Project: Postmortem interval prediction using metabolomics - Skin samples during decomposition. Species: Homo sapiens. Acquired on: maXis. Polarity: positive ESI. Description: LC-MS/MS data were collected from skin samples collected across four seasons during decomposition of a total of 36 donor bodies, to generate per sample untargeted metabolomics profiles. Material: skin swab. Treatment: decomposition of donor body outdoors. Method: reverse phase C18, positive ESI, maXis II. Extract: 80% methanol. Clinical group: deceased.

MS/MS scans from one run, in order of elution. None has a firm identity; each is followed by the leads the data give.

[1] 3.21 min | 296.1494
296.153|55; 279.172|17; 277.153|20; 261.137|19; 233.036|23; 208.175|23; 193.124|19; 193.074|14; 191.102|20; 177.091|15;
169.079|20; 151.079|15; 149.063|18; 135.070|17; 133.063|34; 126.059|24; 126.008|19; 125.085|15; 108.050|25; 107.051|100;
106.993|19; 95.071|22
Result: Not annotated.

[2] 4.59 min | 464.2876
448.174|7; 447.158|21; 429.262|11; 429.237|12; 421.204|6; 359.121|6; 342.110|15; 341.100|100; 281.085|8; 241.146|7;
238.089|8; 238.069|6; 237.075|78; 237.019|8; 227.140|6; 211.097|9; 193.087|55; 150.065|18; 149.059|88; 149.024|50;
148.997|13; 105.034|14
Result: Best ion formula, uncertain: C22H42NO9+. Another ion of the same compound would help confirm this.
Peaks: m/z 281.085 C10H17O9+; m/z 241.146 C13H21O4+; m/z 238.069 C11H12NO5+; m/z 237.075 C12H13O5+; m/z 211.097 C11H15O4+; m/z 193.087 C11H13O3+; m/z 149.059 C9H9O2+; m/z 149.024 C8H5O3+; m/z 105.034 C7H5O+

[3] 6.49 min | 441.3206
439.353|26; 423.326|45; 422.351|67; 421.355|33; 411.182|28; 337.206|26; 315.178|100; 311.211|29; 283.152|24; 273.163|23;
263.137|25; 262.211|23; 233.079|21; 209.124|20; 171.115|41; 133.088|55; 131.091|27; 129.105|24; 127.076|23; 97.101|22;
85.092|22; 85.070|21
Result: By mass alone: 97.101 C7H13+.

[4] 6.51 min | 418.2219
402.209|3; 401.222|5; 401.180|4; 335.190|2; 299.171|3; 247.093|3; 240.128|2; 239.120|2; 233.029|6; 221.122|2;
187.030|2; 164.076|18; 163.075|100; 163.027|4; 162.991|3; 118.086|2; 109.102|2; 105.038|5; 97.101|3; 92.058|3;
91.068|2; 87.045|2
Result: Best ion formula, uncertain: C23H32NO6+.
Peaks: m/z 163.075 C10H11O2+
